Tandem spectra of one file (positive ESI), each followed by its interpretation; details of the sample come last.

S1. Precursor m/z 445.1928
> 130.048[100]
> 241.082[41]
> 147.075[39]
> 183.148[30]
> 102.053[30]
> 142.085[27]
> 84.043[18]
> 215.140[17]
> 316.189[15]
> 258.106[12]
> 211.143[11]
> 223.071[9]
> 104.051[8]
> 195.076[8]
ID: Fragments with one fitting formula: 147.075 C5H11N2O3+. Tentative formulas, best first: C18H29N4O9+ (score 0.08, explains 94%). Retention 2.4 min.

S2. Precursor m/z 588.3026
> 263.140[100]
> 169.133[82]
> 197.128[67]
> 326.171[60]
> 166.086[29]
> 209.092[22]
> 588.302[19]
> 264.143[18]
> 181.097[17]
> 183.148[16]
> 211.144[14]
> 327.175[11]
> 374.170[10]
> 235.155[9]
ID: Likely CC(C)C(NC(=O)C1CCCN1)C(=O)NC(CCC(=O)O)C(=O)N1CCCC1C(=O)NC(Cc1ccccc1)C(=O)O or a close isomer (C29H41N5O8, [M+H]+). Likely class: Polypeptides. Confidence 0.79. Retention 3.7 min.
Peak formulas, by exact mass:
  166.086 C9H12NO2+
  169.133 C9H17N2O+
  181.097 C9H13N2O2+
  183.148 C10H19N2O+
  197.128 C10H17N2O2+
  209.092 C10H13N2O3+
  211.144 C11H19N2O2+
  374.170 C19H24N3O5+
  588.302 C29H42N5O8+ precursor
Candidates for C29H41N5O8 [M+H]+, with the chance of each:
  CC(C)C(NC(=O)C1CCCN1)C(=O)NC(CCC(=O)O)C(=O)N1CCCC1C(=O)NC(Cc1ccccc1)C(=O)O (0.79)
  none of these (0.21)

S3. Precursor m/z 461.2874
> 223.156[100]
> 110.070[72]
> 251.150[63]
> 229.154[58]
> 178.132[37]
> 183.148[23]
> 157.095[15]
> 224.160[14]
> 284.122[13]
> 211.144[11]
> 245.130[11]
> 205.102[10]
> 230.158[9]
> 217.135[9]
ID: Tentative composition C23H37N6O4+. Confidence 0.57. Retention 3.6 min.
Peak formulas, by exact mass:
  110.070 C5H8N3+
  157.095 C7H13N2O2+
  178.132 C10H16N3+
  183.148 C10H19N2O+
  211.144 C11H19N2O2+
  229.154 C11H21N2O3+
  245.130 C19H17+
  251.150 C12H19N4O2+

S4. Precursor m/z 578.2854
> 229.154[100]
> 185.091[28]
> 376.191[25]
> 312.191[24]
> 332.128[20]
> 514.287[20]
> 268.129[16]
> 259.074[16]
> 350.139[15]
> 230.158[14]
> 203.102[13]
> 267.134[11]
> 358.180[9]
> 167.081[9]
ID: Likely formula C24H43N5O9S ([M+H]+, ion C24H44N5O9S+). Confidence 0.87. Retention 2.3 min.
Peak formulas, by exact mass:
  167.081 C8H11N2O2+
  185.091 C8H13N2O3+
  203.102 C8H15N2O4+
  229.154 C11H21N2O3+
  268.129 C12H18N3O4+
  332.128 C13H22N3O5S+
  350.139 C13H24N3O6S+

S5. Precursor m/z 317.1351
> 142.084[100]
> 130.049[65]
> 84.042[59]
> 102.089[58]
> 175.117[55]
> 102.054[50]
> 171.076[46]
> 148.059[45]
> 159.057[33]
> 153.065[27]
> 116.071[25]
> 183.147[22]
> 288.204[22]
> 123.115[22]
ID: Likely formula C13H20N2O7 ([M+H]+, ion C13H21N2O7+). Likely class: Carboxylic acids and derivatives. This scan alone may not settle the call. Confidence 0.90. Retention 2.4 min.
Peak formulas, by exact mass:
  102.054 C4H8NO2+
  116.071 C5H10NO2+
  130.049 C5H8NO3+
  142.084 C7H12NO2+
  148.059 C5H10NO4+
  153.065 C7H9N2O2+
  171.076 C7H11N2O3+
  183.147 C10H19N2O+

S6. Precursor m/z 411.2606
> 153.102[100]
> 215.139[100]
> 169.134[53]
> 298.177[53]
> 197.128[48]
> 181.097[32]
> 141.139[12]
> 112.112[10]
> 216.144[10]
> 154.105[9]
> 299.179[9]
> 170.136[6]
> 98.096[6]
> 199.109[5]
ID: Likely formula C20H34N4O5 ([M+H]+, ion C20H35N4O5+). Confidence 0.87. Retention 3.1 min.
Peak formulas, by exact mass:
  98.096 C6H12N+
  112.112 C7H14N+
  141.139 C8H17N2+
  153.102 C8H13N2O+
  169.134 C9H17N2O+
  181.097 C9H13N2O2+
  197.128 C10H17N2O2+
  215.139 C10H19N2O3+

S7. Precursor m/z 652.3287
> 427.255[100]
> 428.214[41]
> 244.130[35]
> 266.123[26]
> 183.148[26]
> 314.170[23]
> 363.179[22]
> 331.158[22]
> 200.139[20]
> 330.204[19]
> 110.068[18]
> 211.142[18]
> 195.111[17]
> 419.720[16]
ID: Not annotated. Retention 3.8 min.

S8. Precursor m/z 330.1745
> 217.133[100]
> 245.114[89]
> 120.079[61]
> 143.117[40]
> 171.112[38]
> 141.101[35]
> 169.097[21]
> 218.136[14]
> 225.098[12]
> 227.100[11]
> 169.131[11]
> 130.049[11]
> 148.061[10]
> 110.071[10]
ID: Fragments with one fitting formula: 130.049 C5H8NO3+. Retention 3.7 min.

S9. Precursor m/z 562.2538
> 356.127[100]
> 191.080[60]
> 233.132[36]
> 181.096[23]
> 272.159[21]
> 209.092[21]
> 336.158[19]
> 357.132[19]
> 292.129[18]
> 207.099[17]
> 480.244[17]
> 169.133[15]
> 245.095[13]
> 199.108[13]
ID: Likely formula C23H39N5O9S ([M+H]+, ion C23H40N5O9S+). Likely class: Polypeptides. Confidence 0.81. Retention 2.3 min.
Peak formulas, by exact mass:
  169.133 C9H17N2O+
  181.096 C9H13N2O2+
  191.080 C10H11N2O2+
  199.108 C9H15N2O3+
  207.099 C12H15O3+
  209.092 C10H13N2O3+
  272.159 C12H22N3O4+

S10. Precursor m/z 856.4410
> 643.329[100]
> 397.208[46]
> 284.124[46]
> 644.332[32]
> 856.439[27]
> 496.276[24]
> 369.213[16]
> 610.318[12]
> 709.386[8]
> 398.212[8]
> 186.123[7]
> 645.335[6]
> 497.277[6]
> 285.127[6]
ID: Likely formula C37H61N9O14 ([M+H]+, ion C37H62N9O14+). Likely class: Carboxylic acids and derivatives. Confidence 0.85. Retention 3.4 min.
Peak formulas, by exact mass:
  186.123 C8H16N3O2+
  856.439 C37H62N9O14+ precursor
Candidates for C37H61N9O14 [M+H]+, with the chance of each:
  CCC(C)C(NC(=O)C(CCC(=O)O)NC(=O)CNC(=O)C1CCCN1C(=O)C(NC(=O)C(N)CC(N)=O)C(C)C)C(=O)NC(C(=O)NC(CCC(=O)O)C(=O)O)C(C)C (in silico) (0.07)
  CC(C)CC(NC(=O)C(CCC(=O)O)NC(=O)CNC(=O)C1CCCN1C(=O)C(NC(=O)C(N)CC(N)=O)C(C)C)C(=O)NC(C(=O)NC(CCC(=O)O)C(=O)O)C(C)C (in silico) (0.04)
  none of these (0.89)

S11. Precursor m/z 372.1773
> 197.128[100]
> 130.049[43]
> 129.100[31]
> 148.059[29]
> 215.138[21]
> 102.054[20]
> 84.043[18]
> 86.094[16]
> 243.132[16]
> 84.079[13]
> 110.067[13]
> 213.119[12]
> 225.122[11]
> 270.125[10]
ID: Tentative composition C16H26N3O7+. This scan alone may not settle the call. Confidence 0.67. Retention 2.4 min.
Peak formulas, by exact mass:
  84.043 C4H6NO+
  102.054 C4H8NO2+
  130.049 C5H8NO3+
  148.059 C5H10NO4+
  197.128 C10H17N2O2+
  215.138 C10H19N2O3+
  225.122 C11H17N2O3+
  243.132 C11H19N2O4+

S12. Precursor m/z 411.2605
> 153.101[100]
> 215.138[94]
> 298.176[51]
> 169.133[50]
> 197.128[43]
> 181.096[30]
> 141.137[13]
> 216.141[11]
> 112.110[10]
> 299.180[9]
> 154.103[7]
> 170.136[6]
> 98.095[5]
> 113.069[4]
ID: Likely formula C20H34N4O5 ([M+H]+, ion C20H35N4O5+). Confidence 0.87. Retention 3.2 min.
Peak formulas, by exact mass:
  98.095 C6H12N+
  112.110 C7H14N+
  141.137 C8H17N2+
  153.101 C8H13N2O+
  169.133 C9H17N2O+
  181.096 C9H13N2O2+
  197.128 C10H17N2O2+
  215.138 C10H19N2O3+

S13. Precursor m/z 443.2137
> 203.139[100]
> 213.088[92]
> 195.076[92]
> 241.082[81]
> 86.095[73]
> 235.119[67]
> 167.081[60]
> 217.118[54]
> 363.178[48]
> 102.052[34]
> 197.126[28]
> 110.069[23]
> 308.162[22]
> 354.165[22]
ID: Tentative composition C19H31N4O8+. Confidence 0.80. Retention 2.7 min.
Peak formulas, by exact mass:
  86.095 C5H12N+
  167.081 C8H11N2O2+
  195.076 C9H11N2O3+
  203.139 C9H19N2O3+
  213.088 C9H13N2O4+
  217.118 C9H17N2O4+
  241.082 C10H13N2O5+
  354.165 C16H24N3O6+

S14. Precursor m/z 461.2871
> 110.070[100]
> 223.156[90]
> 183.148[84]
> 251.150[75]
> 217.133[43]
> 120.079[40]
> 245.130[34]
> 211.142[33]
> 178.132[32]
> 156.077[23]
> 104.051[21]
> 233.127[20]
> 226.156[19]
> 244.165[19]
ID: Not annotated. Retention 3.5 min.

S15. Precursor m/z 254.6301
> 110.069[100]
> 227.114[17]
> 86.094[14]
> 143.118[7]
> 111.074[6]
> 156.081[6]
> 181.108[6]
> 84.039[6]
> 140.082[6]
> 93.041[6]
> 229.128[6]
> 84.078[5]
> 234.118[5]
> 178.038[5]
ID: Unknown. Retention 2.3 min.

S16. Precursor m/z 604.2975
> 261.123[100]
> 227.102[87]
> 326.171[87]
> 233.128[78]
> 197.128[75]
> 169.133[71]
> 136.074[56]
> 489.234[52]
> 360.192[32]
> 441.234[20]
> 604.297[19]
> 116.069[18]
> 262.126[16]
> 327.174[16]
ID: Likely beta-casochemotide-1, CC(C)C(NC(=O)C1CCCN1C(=O)C(N)Cc1ccc(O)cc1)C(=O)NC(CCC(=O)O)C(=O)N1CCCC1C(=O)O or a close isomer (C29H41N5O9, [M+H]+). Likely class: Polypeptides. Confidence 0.74. Retention 3.2 min.
Peak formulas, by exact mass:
  136.074 C8H10NO+
  169.133 C9H17N2O+
  197.128 C10H17N2O2+
  227.102 C10H15N2O4+
  233.128 C13H17N2O2+
  261.123 C14H17N2O3+
  489.234 C24H33N4O7+
  604.297 C29H42N5O9+ precursor
Candidates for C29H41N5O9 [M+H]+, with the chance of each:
  beta-casochemotide-1, CC(C)C(NC(=O)C1CCCN1C(=O)C(N)Cc1ccc(O)cc1)C(=O)NC(CCC(=O)O)C(=O)N1CCCC1C(=O)O (0.74)
  none of these (0.26)

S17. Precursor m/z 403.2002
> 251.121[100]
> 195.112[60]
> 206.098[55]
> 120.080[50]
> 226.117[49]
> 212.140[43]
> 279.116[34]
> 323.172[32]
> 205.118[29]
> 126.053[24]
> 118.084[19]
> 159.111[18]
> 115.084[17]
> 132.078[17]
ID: No confident match or formula. Retention 3.7 min.

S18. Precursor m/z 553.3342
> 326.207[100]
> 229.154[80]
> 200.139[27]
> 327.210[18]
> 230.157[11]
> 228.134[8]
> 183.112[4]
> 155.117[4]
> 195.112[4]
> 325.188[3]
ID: [M+H]+ of C26H44N6O7; a weak lead is CCC(C)C(NC(=O)C(N)CC(N)=O)C(=O)N1CCCC1C(=O)N1CCCC1C(=O)NC(CC(C)C)C(=O)O or something close to it. Likely class: Polypeptides. Confidence 0.52. Retention 3.8 min.
Peak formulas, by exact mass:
  183.112 C9H15N2O2+
  200.139 C9H18N3O2+
  228.134 C10H18N3O3+
  229.154 C11H21N2O3+
Candidates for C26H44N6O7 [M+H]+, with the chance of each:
  CCC(C)C(NC(=O)C(N)CC(N)=O)C(=O)N1CCCC1C(=O)N1CCCC1C(=O)NC(CC(C)C)C(=O)O (0.30)
  CCC(C)C(NC(=O)C1CCCN1C(=O)C1CCCN1C(=O)C(NC(=O)C(N)CC(N)=O)C(C)CC)C(=O)O (in silico) (0.10)
  none of these (0.60)

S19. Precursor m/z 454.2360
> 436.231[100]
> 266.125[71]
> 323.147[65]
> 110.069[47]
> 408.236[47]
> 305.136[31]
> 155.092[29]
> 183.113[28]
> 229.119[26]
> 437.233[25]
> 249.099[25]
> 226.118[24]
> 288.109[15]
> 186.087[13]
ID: No confident match or formula. Retention 3.1 min.

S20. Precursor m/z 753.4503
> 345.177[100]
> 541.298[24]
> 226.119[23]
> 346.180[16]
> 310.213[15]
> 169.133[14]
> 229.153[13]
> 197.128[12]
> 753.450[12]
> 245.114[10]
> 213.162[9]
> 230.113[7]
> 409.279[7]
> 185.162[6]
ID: Likely formula C35H60N8O10 ([M+H]+, ion C35H61N8O10+). Confidence 0.79. Retention 3.6 min.
Peak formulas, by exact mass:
  169.133 C9H17N2O+
  197.128 C10H17N2O2+
  213.162 C16H21+
  226.119 C10H16N3O3+
  229.153 C11H21N2O3+
  753.450 C35H61N8O10+ precursor
Candidates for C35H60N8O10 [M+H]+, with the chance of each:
  CC(C)CC(NC(=O)C(N)C(C)C)C(=O)N1CCCC1C(=O)NC(C(=O)N1CCCC1C(=O)NC(CCC(N)=O)C(=O)NC(C(=O)O)C(C)O)C(C)C (in silico) (0.06)
  CCC(C)C(NC(=O)C(N)C(C)C)C(=O)N1CCCC1C(=O)NC(C(=O)N1CCCC1C(=O)NC(CCC(N)=O)C(=O)NC(C(=O)O)C(C)O)C(C)C (in silico) (0.04)
  none of these (0.90)

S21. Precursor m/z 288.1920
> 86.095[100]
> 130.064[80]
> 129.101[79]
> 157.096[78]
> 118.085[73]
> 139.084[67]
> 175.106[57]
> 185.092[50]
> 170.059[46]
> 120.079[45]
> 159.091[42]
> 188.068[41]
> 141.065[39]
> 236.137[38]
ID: Likely formula C13H25N3O4 ([M+H]+, ion C13H26N3O4+). This scan alone may not settle the call. Confidence 0.84. Retention 2.3 min.
Peak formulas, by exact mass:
  86.095 C5H12N+
  118.085 C5H12NO2+
  120.079 C8H10N+
  129.101 C6H13N2O+
  130.064 C9H8N+
  141.065 C6H9N2O2+
  157.096 C7H13N2O2+
  159.091 C10H11N2+
  175.106 C7H15N2O3+
  185.092 C8H13N2O3+
  236.137 C12H18N3O2+
Candidates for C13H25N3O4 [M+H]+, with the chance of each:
  Leu-Gly-Val, CC(C)CC(N)C(=O)NCC(=O)NC(C(=O)O)C(C)C (0.16)
  Ile-Gly-Val, CCC(C)C(N)C(=O)NCC(=O)NC(C(=O)O)C(C)C (0.06)
  Gly-Ile-Val, CCC(C)C(NC(=O)CN)C(=O)NC(C(=O)O)C(C)C (0.06)
  Gly-Leu-Val, CC(C)CC(NC(=O)CN)C(=O)NC(C(=O)O)C(C)C (0.04)
  none of these (0.68)

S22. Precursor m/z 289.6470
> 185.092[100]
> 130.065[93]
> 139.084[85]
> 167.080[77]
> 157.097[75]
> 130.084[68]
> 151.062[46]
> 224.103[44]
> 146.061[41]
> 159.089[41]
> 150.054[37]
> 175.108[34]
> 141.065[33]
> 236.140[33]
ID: Unknown. Retention 2.3 min.

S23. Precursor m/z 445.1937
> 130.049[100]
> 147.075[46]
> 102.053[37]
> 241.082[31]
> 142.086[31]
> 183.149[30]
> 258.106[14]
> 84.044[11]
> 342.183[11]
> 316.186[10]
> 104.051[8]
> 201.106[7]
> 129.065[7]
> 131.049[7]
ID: Fragments with one fitting formula: 147.075 C5H11N2O3+, 102.053 C4H8NO2+. Retention 2.4 min.

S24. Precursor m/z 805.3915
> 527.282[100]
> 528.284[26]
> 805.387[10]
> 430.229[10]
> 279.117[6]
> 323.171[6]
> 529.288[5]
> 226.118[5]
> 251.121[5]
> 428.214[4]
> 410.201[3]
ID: Likely formula C37H56N8O10S ([M+H]+, ion C37H57N8O10S+). Confidence 0.86. Retention 3.7 min.
Peak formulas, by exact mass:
  226.118 C10H16N3O3+
Candidates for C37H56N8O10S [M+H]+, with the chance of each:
  CSCCC(N)C(=O)NC(Cc1ccccc1)C(=O)N1CCCC1C(=O)N1CCCC1C(=O)NC(CCC(N)=O)C(=O)NC(CO)C(=O)NC(C(=O)O)C(C)C (in silico) (0.21)
  none of these (0.79)

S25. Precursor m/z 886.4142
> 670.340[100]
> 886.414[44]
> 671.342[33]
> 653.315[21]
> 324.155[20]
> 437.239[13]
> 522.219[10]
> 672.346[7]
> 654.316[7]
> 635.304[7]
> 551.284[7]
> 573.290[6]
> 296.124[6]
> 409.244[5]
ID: Likely formula C37H59N9O16 ([M+H]+, ion C37H60N9O16+). This scan alone may not settle the call. Confidence 0.75. Retention 3.0 min.

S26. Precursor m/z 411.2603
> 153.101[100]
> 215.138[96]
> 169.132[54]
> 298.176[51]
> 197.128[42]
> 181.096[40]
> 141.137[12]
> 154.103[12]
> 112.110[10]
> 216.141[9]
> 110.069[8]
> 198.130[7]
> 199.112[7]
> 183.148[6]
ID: Likely formula C20H34N4O5 ([M+H]+, ion C20H35N4O5+). Confidence 0.86. Retention 3.2 min.
Peak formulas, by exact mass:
  141.137 C8H17N2+
  153.101 C8H13N2O+
  169.132 C9H17N2O+
  181.096 C9H13N2O2+
  183.148 C10H19N2O+
  197.128 C10H17N2O2+
  199.112 C14H15O+
  215.138 C10H19N2O3+
  298.176 C14H24N3O4+

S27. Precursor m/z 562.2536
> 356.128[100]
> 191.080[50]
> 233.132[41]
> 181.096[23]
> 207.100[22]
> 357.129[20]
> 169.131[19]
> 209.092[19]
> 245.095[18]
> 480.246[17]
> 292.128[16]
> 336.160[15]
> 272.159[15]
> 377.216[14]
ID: Likely formula C23H39N5O9S ([M+H]+, ion C23H40N5O9S+). Likely class: Polypeptides. Confidence 0.82. Retention 2.2 min.
Peak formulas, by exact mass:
  181.096 C9H13N2O2+
  191.080 C10H11N2O2+
  207.100 C12H15O3+
  209.092 C10H13N2O3+
  272.159 C12H22N3O4+
  292.128 C14H18N3O4+

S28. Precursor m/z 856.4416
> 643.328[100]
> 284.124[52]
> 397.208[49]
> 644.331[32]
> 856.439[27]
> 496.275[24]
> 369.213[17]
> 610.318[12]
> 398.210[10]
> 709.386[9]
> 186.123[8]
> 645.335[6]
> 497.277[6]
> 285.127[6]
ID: Likely formula C37H61N9O14 ([M+H]+, ion C37H62N9O14+). Likely class: Carboxylic acids and derivatives. Confidence 0.85. Retention 3.5 min.
Peak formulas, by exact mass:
  186.123 C8H16N3O2+
  856.439 C37H62N9O14+ precursor
Candidates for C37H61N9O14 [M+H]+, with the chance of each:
  CCC(C)C(NC(=O)C(CCC(=O)O)NC(=O)CNC(=O)C1CCCN1C(=O)C(NC(=O)C(N)CC(N)=O)C(C)C)C(=O)NC(C(=O)NC(CCC(=O)O)C(=O)O)C(C)C (in silico) (0.07)
  CC(C)CC(NC(=O)C(CCC(=O)O)NC(=O)CNC(=O)C1CCCN1C(=O)C(NC(=O)C(N)CC(N)=O)C(C)C)C(=O)NC(C(=O)NC(CCC(=O)O)C(=O)O)C(C)C (in silico) (0.04)
  none of these (0.89)

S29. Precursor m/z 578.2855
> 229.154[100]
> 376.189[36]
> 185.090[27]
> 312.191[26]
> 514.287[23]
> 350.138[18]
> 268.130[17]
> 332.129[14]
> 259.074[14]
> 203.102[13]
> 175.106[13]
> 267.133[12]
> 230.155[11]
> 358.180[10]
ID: Likely formula C24H43N5O9S ([M+H]+, ion C24H44N5O9S+). Confidence 0.87. Retention 2.2 min.
Peak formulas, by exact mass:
  175.106 C7H15N2O3+
  185.090 C8H13N2O3+
  203.102 C8H15N2O4+
  229.154 C11H21N2O3+
  267.133 C13H19N2O4+
  332.129 C13H22N3O5S+
  350.138 C13H24N3O6S+

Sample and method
Organism: Staphylococcus aureus
Mass spectrometer: impact
Study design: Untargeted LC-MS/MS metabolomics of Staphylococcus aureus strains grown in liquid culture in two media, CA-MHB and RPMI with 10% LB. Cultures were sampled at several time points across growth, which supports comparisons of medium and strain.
This injection: method: positive polarity, MS2; strain: D592; time: 3.75 h; medium: CA-MHB
Data set: U01 Untargeted tandem-MS-based metabolomics of multiple Staphylococcus aureus strains
Accession: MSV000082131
